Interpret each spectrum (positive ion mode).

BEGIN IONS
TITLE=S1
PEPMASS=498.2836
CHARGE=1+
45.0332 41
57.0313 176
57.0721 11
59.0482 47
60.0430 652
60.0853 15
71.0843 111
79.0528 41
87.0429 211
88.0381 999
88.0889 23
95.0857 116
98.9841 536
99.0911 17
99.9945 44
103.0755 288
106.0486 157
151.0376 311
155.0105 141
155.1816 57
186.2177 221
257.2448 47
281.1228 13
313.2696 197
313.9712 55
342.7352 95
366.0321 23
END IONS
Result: A weak lead: LPS 16:0, C22H44NO9P, [M+H]+. (p = 0.52). Observed at 6.8 min.
Peak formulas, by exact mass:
- 45.0332 C2H5O+
- 59.0482 C3H7O+
- 71.0843 C5H11+
- 79.0528 C6H7+
- 87.0429 C4H7O2+
- 88.0381 C3H6NO2+
- 95.0857 C7H11+
- 98.9841 H4O4P+
- 103.0755 C5H11O2+
- 106.0486 C3H8NO3+
- 151.0376 C8H7O3+
- 257.2448 C16H33O2+

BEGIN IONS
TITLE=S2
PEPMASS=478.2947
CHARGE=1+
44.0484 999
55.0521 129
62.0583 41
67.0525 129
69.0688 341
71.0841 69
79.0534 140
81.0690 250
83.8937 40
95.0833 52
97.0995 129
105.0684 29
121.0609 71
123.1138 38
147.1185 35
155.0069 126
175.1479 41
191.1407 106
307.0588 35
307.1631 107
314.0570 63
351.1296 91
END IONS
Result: A weak lead: LPE 18:2, C23H44NO7P, [M+H]+. This scan alone may not settle the call. (p = 0.61). Observed at 6.9 min.
Peak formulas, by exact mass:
- 44.0484 C2H6N+
- 69.0688 C5H9+
- 71.0841 C5H11+
- 79.0534 C6H7+
- 81.0690 C6H9+
- 175.1479 C13H19+
- 191.1407 C13H19O+

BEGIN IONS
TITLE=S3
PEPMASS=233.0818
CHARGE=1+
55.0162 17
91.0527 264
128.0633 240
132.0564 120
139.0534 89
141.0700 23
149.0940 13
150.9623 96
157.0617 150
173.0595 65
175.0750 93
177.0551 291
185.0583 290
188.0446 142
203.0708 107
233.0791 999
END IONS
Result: Composition C13H13O4+; not identified further. (p = 0.92). Observed at 6.9 min.
Peak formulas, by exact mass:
- 91.0527 C7H7+
- 132.0564 C9H8O+•
- 139.0534 C11H7+
- 173.0595 C11H9O2+
- 175.0750 C11H11O2+
- 185.0583 C12H9O2+
- 188.0446 C11H8O3+•
- 233.0791 C13H13O4+ (precursor)

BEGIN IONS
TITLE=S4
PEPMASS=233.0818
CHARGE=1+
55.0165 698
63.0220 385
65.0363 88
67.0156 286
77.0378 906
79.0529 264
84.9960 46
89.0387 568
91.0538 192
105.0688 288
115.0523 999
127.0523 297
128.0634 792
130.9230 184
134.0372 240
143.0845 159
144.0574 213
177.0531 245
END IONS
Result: Composition C13H13O4+; not identified further. This scan alone may not settle the call. Observed at 6.9 min.

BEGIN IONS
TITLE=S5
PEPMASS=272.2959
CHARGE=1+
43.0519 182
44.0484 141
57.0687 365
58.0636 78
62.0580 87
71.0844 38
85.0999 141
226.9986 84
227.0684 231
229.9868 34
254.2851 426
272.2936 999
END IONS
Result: Likely formula C17H37NO ([M+H]+, ion C17H38NO+). Observed at 7.0 min.

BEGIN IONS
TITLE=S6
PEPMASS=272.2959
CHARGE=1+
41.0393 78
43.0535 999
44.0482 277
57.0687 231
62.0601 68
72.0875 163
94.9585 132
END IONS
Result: Likely formula C17H37NO ([M+H]+, ion C17H38NO+). (p = 0.90). Observed at 7.0 min.
Peak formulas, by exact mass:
- 41.0393 C3H5+
- 43.0535 C3H7+
- 44.0482 C2H6N+
- 57.0687 C4H9+
- 62.0601 C2H8NO+
Structure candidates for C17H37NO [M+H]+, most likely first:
- CCCCCCCCCCCCCC(C)NCCO (in silico) (10%)
- other (90%)

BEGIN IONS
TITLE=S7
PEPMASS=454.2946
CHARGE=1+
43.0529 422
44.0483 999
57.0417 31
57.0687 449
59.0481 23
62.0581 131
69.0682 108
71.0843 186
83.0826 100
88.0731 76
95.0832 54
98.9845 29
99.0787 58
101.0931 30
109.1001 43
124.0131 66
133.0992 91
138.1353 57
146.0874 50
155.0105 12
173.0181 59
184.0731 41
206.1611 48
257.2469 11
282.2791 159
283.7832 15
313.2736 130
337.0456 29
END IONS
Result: A weak lead: LPE 16:0, C21H44NO7P, [M+H]+. This scan alone may not settle the call. (p = 0.61). Observed at 7.0 min.
Peak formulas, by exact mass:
- 44.0483 C2H6N+
- 57.0687 C4H9+
- 71.0843 C5H11+
- 109.1001 C8H13+
- 184.0731 C5H15NO4P+

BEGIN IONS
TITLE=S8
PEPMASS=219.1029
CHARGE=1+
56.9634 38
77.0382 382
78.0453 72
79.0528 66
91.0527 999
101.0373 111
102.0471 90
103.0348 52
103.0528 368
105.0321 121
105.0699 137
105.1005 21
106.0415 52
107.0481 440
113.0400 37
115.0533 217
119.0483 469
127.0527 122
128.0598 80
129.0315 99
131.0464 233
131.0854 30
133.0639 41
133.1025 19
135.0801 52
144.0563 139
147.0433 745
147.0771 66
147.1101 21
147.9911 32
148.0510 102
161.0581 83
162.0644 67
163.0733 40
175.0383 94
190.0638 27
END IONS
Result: Likely formula C13H14O3 ([M+H]+, ion C13H15O3+). (p = 0.71). Observed at 7.0 min.
Peak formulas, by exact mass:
- 77.0382 C6H5+
- 79.0528 C6H7+
- 91.0527 C7H7+
- 101.0373 C8H5+
- 103.0528 C8H7+
- 105.0321 C7H5O+
- 105.0699 C8H9+
- 107.0481 C7H7O+
- 115.0533 C9H7+
- 119.0483 C8H7O+
- 127.0527 C10H7+
- 133.0639 C9H9O+
- 135.0801 C9H11O+
- 144.0563 C10H8O+•
- 147.0433 C9H7O2+
- 148.0510 C9H8O2+•
- 161.0581 C10H9O2+
- 163.0733 C10H11O2+
- 175.0383 C10H7O3+

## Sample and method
Source: Aspergillus parvulus
MS platform: 6545 Q-TOF LC/MS
Study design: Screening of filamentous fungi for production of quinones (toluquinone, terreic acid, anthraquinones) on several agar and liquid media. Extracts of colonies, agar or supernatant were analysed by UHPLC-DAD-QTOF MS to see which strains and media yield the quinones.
Sample metadata: strain: IBT 22039; medium: malt extract autolysate agar; setting: agar plate screening
Study: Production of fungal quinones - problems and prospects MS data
